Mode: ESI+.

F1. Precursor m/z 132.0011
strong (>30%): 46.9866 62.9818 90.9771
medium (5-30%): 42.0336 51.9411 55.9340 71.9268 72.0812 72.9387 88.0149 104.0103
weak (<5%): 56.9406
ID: Likely inorganic or metal-containing ion. Retention time: 13.7 min.

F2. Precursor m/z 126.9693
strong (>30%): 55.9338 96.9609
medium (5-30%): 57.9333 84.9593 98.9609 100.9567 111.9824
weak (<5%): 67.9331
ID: Likely inorganic or metal-containing ion. Retention time: 13.8 min.

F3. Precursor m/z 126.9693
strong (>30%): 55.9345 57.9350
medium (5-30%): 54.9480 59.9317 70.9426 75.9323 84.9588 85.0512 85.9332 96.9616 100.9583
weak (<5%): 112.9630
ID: Likely inorganic or metal-containing ion. Retention time: 13.8 min.

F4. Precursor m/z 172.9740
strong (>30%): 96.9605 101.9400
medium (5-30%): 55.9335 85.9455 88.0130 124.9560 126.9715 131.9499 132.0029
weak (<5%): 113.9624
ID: Likely inorganic or metal-containing ion. Retention time: 13.8 min.

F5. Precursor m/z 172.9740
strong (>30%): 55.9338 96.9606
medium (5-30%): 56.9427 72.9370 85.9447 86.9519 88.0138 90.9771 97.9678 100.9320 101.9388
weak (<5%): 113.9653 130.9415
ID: Likely inorganic or metal-containing ion. Retention time: 13.8 min.

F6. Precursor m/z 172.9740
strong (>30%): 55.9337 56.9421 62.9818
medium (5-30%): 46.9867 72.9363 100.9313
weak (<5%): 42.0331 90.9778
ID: Likely inorganic or metal-containing ion. Retention time: 13.8 min.

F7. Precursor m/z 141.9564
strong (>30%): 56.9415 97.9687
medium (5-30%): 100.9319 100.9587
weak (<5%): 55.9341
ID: Likely inorganic or metal-containing ion. Retention time: 13.8 min.

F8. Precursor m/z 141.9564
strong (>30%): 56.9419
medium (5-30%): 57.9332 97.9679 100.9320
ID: Likely inorganic or metal-containing ion. Retention time: 13.8 min.

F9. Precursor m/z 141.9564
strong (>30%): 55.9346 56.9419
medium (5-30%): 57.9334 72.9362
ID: Likely inorganic or metal-containing ion. Retention time: 13.8 min.

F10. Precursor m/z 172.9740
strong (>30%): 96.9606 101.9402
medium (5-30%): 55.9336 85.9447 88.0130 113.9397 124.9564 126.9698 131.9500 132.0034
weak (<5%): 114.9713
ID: Likely inorganic or metal-containing ion. Retention time: 13.8 min.

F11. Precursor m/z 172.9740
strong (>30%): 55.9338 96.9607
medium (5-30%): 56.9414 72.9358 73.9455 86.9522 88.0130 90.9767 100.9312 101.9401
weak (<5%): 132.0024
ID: Likely inorganic or metal-containing ion. Retention time: 13.8 min.

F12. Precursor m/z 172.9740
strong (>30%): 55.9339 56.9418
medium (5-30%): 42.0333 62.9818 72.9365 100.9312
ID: Likely inorganic or metal-containing ion. Retention time: 13.8 min.

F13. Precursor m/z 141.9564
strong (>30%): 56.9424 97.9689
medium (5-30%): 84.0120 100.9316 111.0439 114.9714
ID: Likely inorganic or metal-containing ion. Retention time: 13.8 min.

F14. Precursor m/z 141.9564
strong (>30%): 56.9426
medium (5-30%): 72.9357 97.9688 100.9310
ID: Likely inorganic or metal-containing ion. Retention time: 13.8 min.

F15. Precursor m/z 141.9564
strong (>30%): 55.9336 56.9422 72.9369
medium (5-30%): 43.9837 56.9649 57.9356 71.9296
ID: Likely inorganic or metal-containing ion. Retention time: 13.8 min.

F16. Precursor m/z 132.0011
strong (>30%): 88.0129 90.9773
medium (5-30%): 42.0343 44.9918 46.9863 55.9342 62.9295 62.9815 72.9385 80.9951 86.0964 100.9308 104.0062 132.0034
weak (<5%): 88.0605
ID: Likely inorganic or metal-containing ion. This scan alone may not settle the call. Retention time: 13.8 min.

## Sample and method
Species: Penicillium atrosanguineum
Instrument: 6545 Q-TOF LC/MS
Study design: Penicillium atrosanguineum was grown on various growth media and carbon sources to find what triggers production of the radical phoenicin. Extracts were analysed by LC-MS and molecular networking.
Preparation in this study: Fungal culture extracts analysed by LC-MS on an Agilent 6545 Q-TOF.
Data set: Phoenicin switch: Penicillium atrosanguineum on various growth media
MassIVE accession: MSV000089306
